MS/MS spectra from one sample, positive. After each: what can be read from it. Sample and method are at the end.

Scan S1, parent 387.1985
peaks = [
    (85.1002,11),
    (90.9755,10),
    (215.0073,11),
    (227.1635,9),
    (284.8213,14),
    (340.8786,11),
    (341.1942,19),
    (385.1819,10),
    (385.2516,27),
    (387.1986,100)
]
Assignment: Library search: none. No confident formula. Precursor loses CH2O2 to 341.1942. Observed at 663 s.

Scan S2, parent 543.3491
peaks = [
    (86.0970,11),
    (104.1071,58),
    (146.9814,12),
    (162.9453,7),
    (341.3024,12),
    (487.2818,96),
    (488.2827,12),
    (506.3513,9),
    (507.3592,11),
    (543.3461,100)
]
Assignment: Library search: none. No confident formula. Observed at 307 s.

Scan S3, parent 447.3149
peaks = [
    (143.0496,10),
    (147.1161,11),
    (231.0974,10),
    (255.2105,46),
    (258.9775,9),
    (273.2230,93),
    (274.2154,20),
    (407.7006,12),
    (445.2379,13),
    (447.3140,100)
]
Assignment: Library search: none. No confident formula. Observed at 282 s.

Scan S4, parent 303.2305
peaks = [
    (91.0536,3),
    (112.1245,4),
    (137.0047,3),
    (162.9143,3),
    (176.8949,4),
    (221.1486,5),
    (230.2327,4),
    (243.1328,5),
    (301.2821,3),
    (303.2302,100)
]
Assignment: The ion is C18H32NaO2+. Another ion of the same compound would help confirm this. Observed at 403 s.

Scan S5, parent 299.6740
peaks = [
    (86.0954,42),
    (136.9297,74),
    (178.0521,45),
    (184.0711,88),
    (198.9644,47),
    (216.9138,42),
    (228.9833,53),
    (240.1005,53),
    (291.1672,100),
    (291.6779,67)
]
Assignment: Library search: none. No confident formula. Observed at 307 s.

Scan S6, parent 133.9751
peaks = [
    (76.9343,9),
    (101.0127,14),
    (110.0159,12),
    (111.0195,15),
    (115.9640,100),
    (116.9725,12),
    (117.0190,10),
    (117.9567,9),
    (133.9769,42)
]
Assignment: Likely inorganic or metal-containing ion. Observed at 561 s.

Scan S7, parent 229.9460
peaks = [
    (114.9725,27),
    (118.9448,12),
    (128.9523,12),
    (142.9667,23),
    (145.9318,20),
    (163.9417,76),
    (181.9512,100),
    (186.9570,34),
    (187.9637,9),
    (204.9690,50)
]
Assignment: Likely inorganic or metal-containing ion. Observed at 899 s.

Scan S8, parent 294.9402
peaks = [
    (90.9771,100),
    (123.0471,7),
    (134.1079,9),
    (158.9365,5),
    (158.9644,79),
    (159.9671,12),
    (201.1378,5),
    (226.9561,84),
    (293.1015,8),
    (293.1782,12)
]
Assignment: Likely salt cluster ion: C4O4F6Na3+. Observed at 876 s.

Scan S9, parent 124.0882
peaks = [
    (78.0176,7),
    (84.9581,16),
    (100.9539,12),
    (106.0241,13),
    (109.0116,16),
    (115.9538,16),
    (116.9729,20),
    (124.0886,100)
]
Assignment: Tentative composition C6H10N3+. This scan alone may not settle the call. Observed at 439 s.

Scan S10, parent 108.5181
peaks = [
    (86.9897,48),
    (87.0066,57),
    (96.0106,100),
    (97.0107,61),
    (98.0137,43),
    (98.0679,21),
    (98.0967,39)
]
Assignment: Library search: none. No confident formula. Observed at 270 s.

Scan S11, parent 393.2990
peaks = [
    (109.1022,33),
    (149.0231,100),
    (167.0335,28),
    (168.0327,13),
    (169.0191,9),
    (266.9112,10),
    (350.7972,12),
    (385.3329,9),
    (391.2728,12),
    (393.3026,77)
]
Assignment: Tentative composition C24H41O4+. Observed at 552 s.
Peak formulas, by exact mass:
109.1022 = C8H13+
149.0231 = C8H5O3+
167.0335 = C8H7O4+
393.3026 = C24H41O4+ (precursor)

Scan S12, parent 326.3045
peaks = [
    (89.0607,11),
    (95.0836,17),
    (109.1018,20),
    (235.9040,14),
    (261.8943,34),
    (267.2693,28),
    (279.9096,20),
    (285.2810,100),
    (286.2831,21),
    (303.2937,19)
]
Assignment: Tentative composition C20H40NO2+. Observed at 520 s.
Peak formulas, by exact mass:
109.1018 = C8H13+
267.2693 = C18H35O+
285.2810 = C18H37O2+

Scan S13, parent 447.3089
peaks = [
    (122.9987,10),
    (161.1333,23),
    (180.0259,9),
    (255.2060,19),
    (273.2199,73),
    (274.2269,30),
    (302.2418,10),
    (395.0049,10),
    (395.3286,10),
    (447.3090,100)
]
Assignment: Tentative composition C27H43O5+. Observed at 283 s.

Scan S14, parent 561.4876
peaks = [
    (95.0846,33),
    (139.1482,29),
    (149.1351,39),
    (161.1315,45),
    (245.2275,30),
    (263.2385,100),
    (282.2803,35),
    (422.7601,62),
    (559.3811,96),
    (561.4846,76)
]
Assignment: Tentative composition C36H65O4+. Observed at 405 s.

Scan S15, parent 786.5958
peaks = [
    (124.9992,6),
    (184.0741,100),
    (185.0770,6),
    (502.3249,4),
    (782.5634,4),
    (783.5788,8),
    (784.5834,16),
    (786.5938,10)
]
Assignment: Tentative composition C44H85NO8P+. This scan alone may not settle the call. Observed at 565 s.
Peak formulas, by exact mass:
124.9992 = C2H6O4P+
184.0741 = C5H15NO4P+
786.5938 = C44H85NO8P+ (precursor)

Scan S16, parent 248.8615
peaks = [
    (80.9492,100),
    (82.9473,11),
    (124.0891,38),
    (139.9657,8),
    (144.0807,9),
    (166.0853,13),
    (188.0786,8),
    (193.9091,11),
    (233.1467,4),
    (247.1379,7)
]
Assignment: Likely inorganic or metal-containing ion. Observed at 804 s.

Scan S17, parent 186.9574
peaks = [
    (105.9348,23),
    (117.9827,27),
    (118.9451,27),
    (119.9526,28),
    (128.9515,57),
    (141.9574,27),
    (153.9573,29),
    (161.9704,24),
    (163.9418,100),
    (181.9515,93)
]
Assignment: Likely inorganic or metal-containing ion. This scan alone may not settle the call. Observed at 898 s.

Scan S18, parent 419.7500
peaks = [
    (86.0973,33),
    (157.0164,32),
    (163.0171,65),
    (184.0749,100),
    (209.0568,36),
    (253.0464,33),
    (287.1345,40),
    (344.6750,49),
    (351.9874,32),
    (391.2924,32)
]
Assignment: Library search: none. No confident formula. Observed at 514 s.

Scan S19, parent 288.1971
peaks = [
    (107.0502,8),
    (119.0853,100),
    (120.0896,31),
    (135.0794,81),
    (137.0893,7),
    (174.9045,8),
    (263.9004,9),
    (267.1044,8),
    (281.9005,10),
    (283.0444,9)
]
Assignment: Tentative composition C18H26NO2+. Observed at 355 s.
Peak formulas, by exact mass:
107.0502 = C7H7O+
119.0853 = C9H11+
135.0794 = C9H11O+

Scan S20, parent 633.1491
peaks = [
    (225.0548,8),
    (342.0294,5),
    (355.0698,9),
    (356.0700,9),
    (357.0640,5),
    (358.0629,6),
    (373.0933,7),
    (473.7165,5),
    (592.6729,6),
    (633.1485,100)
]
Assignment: Tentative composition C27H30NaO16+. Another ion of the same compound would help confirm this. Observed at 533 s.

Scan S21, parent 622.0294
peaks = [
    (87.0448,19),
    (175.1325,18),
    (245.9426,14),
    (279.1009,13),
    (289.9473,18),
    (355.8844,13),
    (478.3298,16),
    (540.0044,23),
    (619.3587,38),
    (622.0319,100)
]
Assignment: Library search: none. No confident formula. Observed at 548 s.

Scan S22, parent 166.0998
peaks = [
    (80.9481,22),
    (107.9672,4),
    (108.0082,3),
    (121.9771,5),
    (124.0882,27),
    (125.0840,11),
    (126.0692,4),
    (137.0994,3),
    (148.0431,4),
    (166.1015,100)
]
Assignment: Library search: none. No confident formula. Precursor loses C2H2O to 124.0882. Observed at 824 s.

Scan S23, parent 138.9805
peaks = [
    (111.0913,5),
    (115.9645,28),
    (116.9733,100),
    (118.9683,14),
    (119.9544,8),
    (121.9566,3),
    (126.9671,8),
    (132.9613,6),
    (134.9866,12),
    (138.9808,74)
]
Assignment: Likely inorganic or metal-containing ion. Observed at 879 s.

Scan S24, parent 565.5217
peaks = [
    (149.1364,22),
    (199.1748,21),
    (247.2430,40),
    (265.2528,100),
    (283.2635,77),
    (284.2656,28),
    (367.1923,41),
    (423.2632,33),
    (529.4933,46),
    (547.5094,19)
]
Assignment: The ion is C36H69O4+. Much of the strong signal is not assigned to this ion. Observed at 460 s.

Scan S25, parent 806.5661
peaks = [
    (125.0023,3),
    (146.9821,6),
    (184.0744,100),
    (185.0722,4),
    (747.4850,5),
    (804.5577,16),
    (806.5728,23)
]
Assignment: C46H81NO8P+; most likely C46H80NO8P as [M+H]+. No structure assigned. Likely class: Glycerophospholipids. Observed at 622 s.
Peak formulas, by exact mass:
184.0744 = C5H15NO4P+
806.5728 = C46H81NO8P+ (precursor)

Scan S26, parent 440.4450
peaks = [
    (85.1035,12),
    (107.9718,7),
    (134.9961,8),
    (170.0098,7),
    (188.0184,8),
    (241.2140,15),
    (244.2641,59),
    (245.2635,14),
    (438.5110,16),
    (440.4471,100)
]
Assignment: Tentative composition C28H58NO2+. This scan alone may not settle the call. Observed at 673 s.

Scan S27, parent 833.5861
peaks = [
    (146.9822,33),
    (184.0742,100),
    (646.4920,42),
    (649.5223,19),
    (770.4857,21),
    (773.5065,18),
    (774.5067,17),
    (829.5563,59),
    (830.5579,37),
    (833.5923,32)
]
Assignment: Tentative composition C48H83NO8P+. What was isolated is the M+1 isotope of that ion. Observed at 878 s.

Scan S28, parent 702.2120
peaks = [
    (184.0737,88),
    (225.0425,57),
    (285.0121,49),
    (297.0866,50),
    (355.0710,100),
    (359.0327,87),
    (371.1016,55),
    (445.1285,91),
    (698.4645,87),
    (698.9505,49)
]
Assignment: Likely siloxane background ion. This scan alone may not settle the call. Observed at 598 s.

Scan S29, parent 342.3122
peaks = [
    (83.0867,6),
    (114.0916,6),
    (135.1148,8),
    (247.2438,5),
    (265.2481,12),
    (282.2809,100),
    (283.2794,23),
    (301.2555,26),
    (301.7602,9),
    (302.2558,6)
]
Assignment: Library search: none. Tentative formulas, best first: C19H40N3O2+ (40% of fragment height). Observed at 389 s.

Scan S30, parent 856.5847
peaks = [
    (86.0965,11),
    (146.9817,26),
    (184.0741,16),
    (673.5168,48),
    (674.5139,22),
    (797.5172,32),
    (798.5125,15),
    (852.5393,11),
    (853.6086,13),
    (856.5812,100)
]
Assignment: Likely the lipid PC 40:6 (C48H84NO8P, [M+Na]+). Observed at 697 s.
Peak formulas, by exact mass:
86.0965 = C5H12N+
146.9817 = C2H5NaO4P+
797.5172 = C45H75NaO8P+
798.5125 = C44H74NNaO8P+
856.5812 = C48H84NNaO8P+ (precursor)

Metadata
Sample origin: Mus musculus
MS platform: Bruker impact HD (Q-TOF)
Preparation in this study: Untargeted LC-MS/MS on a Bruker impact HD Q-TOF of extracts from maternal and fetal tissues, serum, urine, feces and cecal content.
This injection: material: serum; time: embryonic day 17.5
Data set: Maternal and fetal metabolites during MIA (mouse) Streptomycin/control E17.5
